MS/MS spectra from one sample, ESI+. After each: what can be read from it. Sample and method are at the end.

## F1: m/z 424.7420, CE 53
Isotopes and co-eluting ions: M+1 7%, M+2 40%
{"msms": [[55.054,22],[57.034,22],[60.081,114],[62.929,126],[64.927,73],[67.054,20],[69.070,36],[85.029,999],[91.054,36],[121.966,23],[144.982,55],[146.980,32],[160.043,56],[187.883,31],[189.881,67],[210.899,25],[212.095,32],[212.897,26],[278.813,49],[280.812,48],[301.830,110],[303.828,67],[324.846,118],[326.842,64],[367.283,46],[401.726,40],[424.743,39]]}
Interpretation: Low-mass fragments fit 85.029 C4H5O2+, 60.081 C3H10N+. Commonly read as 85.029 (the acylcarnitine marker), though other structures fit. Formula: undetermined. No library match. tR 340 s.

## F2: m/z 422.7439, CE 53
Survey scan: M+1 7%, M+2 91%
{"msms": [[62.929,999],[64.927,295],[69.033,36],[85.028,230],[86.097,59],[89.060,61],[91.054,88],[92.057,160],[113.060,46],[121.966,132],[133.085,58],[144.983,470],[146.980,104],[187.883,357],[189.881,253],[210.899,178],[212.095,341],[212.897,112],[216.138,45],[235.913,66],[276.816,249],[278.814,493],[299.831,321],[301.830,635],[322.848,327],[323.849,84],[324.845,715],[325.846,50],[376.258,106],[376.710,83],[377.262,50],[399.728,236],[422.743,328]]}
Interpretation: Reads as inorganic or metal-containing ion. (p = 0.80). tR 340 s.

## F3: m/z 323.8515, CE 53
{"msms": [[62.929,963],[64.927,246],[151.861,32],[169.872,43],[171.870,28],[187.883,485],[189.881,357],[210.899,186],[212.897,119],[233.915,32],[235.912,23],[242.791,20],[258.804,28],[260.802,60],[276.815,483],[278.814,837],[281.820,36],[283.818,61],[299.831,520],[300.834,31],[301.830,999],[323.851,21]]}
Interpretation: Reads as inorganic or metal-containing ion. (p = 0.80). tR 340 s.

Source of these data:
Instrument: Thermo Q Exactive Orbitrap
Sample: method: MS/MS positive mode; run type: pooled QC; material: Cultured cells; chromatography: HILIC; SeQuant ZIC-pHILIC (150 x 4.2 mm, 5 um)
Title: Chemoresistant Cancer Cell Lines are Characterized by Migratory, Amino Acid Metabolism, Protein Catabolism and IFN1 Signalling Perturbations
